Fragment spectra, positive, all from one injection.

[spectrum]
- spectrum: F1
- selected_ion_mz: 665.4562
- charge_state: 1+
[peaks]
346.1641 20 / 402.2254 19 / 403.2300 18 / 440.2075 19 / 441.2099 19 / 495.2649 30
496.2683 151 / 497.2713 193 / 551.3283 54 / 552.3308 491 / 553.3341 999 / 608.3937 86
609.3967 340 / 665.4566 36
Formula candidates: C38H65O9+ (72% of fragment height). Mass differences fit C4H8 to 609.3967. tR 3616 s.

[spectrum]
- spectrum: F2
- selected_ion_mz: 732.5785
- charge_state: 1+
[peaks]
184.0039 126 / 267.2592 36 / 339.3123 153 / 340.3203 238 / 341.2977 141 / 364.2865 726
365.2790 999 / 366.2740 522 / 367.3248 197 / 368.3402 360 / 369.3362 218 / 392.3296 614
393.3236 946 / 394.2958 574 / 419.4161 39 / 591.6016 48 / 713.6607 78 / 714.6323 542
Tentative composition C41H81NO7P+. The selected precursor is its M+2 isotope peak. tR 3619 s.

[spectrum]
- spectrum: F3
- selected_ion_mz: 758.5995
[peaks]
97.1009 32 / 111.1166 28 / 184.0732 999 [C5H15NO4P+] / 339.2893 98 [C21H39O3+] / 340.2926 135 / 341.2953 72
364.2613 20 / 365.2653 27 / 366.3073 33 / 367.3198 92 [C23H43O3+] / 368.3239 154 / 369.3266 90
391.2805 26 / 393.3359 85 [C25H45O3+] / 394.3395 179 / 395.3423 129 / 419.3115 24 / 617.5859 235 [C41H77O3+]
Tentative composition C43H85NO7P+. Likely class: Glycerophospholipids. (p = 0.81). tR 3653 s.

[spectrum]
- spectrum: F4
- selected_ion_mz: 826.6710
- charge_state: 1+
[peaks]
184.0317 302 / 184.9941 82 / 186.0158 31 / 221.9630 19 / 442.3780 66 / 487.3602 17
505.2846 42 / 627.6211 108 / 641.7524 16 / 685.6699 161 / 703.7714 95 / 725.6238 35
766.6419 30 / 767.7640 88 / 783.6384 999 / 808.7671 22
Tentative composition C48H92NO9+. A better scan would help confirm this. tR 3622 s.

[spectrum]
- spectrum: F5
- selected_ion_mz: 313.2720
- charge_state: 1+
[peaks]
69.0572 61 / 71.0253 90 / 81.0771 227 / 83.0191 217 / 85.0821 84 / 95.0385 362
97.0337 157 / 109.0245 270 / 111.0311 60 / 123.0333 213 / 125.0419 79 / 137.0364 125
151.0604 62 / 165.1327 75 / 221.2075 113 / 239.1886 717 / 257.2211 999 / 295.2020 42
Tentative composition C19H37O3+. A better scan would help confirm this. Much of the strong signal is not assigned to this ion. tR 3661 s.

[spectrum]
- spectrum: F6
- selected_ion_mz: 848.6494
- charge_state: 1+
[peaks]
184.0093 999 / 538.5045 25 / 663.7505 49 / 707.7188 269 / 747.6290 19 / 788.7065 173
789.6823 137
Tentative composition C50H91NO7P+. A better scan would help confirm this. tR 3630 s.

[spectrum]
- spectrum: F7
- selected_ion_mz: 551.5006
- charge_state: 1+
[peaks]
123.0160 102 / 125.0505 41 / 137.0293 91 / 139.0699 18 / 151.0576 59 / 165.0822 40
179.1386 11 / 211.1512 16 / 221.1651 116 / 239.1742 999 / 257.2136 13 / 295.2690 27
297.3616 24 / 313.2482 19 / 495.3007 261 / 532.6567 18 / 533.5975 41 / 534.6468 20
The ion is C35H67O4+. A better scan would help confirm this. tR 3659 s.

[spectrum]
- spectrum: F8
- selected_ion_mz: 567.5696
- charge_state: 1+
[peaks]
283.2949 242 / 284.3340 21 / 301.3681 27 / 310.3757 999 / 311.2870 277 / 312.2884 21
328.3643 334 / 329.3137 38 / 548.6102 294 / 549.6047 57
Tentative composition C36H73N2O2+. The selected precursor is its M+2 isotope peak. tR 3615 s.

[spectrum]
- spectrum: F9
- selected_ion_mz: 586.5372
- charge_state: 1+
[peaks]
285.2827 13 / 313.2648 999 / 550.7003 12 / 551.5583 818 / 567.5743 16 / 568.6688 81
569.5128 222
Tentative composition C35H72NO5+. A better scan would help confirm this. Much of the strong signal is not assigned to this ion. tR 3659 s.

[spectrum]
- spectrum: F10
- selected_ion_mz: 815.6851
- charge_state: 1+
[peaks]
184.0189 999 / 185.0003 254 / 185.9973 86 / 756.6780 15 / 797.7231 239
Tentative composition C47H94N2O6P+. The selected precursor is its M+2 isotope peak. tR 3637 s.

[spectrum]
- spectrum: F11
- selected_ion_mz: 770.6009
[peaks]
95.0852 13 / 124.9996 27 / 146.9817 325 [C2H5NaO4P+] / 184.0731 999 / 185.0768 23 / 239.2369 14
377.3044 17 / 378.3081 32 / 379.3108 21 / 565.5546 278 [C37H73O3+] / 587.5367 92 / 711.5286 394 [C39H77NaO7P+]
770.6025 33 [C42H86NNaO7P+ (precursor)]
Tentative composition C42H86NNaO7P+. Likely class: Glycerophospholipids. (p = 0.81). tR 3654 s.

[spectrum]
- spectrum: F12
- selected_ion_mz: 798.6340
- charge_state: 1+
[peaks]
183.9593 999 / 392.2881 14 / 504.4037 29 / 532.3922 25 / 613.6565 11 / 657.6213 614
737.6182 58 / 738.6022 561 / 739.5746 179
Tentative composition C46H89NO7P+. A better scan would help confirm this. Much of the strong signal is not assigned to this ion. tR 3624 s.

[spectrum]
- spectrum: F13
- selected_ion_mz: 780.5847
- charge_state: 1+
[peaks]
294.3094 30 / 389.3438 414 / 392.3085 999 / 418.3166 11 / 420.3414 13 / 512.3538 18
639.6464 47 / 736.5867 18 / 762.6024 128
Tentative composition C45H83NO7P+. Likely class: Glycerophospholipids. A better scan would help confirm this. (p = 0.73). tR 3628 s.

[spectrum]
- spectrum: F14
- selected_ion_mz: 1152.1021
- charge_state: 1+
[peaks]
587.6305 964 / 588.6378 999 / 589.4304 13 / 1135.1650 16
The ion is C72H144N4NaO4+. This ion alone may not settle the call. Much of the strong signal is not assigned to this ion. tR 3618 s.

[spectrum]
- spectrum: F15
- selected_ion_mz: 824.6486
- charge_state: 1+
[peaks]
184.0287 999 [C8H9O3P+•] / 185.0083 19 / 510.2893 18 / 591.5954 10 / 625.7231 12 / 639.7175 25
640.8088 12 / 641.6506 50 / 683.6953 544 [C47H89NO+•] / 684.3640 11 / 726.7411 17 / 763.8456 34
764.7224 307 / 765.6799 551 / 795.4875 11 / 806.8160 16 / 815.4692 11 / 816.2634 55
Tentative composition C48H91NO7P+. A better scan would help confirm this. (p = 0.69). tR 3650 s.

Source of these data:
Organism or sample type: Homo sapiens
Mass spectrometer: LTQ Orbitrap Velos
Study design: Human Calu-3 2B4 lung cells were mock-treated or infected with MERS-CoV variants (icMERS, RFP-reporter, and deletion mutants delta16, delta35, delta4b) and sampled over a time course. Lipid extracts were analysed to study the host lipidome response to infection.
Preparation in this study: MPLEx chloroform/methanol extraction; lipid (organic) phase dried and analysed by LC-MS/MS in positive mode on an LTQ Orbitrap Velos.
Sample: method: lipidomics, positive mode; treatment: MERS-CoV delta16 mutant infection; time: 18 hours; material: Calu-3 2B4 cells
Title: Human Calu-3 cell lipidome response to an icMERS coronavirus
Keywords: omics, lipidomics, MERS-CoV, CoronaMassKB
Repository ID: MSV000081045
